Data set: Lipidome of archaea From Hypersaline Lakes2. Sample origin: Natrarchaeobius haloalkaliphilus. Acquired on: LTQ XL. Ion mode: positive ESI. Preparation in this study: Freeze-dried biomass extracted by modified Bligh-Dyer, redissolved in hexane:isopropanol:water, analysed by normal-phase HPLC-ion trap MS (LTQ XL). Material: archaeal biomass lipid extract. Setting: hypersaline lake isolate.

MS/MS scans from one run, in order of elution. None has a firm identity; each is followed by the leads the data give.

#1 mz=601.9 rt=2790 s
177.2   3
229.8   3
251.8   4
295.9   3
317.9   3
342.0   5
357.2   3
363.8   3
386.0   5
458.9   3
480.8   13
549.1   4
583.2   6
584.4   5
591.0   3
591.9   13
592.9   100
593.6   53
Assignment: Reads as inorganic or metal-containing ion.

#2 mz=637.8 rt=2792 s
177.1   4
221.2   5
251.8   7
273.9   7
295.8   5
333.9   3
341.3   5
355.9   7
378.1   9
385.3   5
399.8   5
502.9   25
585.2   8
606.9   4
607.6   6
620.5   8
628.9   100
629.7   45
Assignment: Reads as inorganic or metal-containing ion.

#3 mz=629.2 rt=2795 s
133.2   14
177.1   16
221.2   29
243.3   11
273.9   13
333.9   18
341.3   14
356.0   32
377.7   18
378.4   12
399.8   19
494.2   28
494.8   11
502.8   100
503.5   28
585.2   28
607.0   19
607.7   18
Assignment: Tentative composition C27H34NO16+. What was isolated is the M+1 isotope of that ion.

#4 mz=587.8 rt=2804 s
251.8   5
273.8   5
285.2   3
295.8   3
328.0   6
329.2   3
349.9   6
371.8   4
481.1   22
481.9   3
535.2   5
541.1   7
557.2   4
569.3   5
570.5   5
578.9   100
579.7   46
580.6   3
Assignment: Reads as inorganic or metal-containing ion.

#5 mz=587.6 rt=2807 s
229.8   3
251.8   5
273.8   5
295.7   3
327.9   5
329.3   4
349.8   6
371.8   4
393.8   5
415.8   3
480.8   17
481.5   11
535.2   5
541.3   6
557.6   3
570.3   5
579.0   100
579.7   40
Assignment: Reads as inorganic or metal-containing ion.

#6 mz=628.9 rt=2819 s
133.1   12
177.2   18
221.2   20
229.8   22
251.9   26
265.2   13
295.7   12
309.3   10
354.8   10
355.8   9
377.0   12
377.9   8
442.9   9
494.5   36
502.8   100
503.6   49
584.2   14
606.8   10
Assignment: Reads as inorganic or metal-containing ion.

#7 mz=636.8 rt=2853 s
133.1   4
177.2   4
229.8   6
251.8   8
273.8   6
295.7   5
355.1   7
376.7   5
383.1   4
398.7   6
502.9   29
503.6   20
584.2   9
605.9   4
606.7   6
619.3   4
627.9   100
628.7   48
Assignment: Reads as inorganic or metal-containing ion.

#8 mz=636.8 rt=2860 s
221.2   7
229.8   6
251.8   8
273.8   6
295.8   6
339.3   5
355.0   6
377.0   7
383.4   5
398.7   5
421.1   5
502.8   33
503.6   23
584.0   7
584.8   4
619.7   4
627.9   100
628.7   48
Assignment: Reads as inorganic or metal-containing ion.

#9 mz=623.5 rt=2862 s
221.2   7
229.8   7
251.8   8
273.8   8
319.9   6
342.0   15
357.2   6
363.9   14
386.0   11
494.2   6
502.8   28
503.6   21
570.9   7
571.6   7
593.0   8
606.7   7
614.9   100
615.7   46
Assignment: Reads as inorganic or metal-containing ion.

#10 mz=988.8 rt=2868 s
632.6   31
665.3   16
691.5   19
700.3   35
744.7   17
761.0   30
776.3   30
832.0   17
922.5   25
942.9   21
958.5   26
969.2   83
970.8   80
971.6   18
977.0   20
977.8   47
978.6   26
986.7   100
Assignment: Tentative composition C64H110NO6+.

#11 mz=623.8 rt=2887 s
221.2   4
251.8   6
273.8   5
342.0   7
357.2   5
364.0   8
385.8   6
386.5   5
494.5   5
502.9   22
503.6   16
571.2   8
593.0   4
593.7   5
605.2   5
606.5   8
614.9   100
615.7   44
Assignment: Reads as inorganic or metal-containing ion.

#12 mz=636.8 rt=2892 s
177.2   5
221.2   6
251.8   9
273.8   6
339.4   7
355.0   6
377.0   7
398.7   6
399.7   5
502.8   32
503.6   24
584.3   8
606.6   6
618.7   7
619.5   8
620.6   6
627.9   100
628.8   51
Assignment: Reads as inorganic or metal-containing ion.

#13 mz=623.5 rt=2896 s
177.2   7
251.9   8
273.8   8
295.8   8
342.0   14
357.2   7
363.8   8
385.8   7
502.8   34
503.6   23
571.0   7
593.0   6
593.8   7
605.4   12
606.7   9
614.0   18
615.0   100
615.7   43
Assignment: Reads as inorganic or metal-containing ion.

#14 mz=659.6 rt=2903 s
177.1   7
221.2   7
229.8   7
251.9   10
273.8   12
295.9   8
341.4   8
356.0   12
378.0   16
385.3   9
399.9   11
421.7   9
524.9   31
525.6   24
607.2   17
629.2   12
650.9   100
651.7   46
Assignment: Reads as inorganic or metal-containing ion.

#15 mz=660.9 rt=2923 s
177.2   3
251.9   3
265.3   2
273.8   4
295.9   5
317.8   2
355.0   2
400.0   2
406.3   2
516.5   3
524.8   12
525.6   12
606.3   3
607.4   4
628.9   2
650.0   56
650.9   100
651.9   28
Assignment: Reads as inorganic or metal-containing ion.
